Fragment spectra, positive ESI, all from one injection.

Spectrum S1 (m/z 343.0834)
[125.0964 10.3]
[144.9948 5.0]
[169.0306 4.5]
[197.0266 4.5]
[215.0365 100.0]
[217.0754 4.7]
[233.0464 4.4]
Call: Candidate ion formulas, none certain: C14H16N4NaO3S+ (95% of fragment height). Small ions: 125.0964 C8H13O+. RT = 0.8 min

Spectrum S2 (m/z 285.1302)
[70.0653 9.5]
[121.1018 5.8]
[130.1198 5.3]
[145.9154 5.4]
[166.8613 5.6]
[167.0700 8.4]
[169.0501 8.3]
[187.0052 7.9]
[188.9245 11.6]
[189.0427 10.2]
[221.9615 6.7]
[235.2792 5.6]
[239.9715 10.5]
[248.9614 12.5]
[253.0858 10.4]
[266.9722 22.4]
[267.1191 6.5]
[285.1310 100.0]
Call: Mass differences fit H2O to 267.1191. Small ions: 121.1018 C9H13+, 70.0653 C4H8N+. RT = 0.8 min

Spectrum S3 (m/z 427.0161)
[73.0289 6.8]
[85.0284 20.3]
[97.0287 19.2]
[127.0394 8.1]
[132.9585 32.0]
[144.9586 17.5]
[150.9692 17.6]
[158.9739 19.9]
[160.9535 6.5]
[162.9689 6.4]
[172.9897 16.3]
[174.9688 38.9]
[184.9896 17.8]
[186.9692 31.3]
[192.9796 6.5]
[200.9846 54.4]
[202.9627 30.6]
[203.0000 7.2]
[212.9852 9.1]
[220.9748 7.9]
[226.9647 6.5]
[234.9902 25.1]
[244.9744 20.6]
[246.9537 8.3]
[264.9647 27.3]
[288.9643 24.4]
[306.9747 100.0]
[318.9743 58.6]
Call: Likely inorganic or metal-containing ion. (p = 0.80). RT = 0.3 min

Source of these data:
Mass spectrometer: Q Exactive
Method: C18 RP-UHPLC Q Exactive positive
Run type: blank
Project: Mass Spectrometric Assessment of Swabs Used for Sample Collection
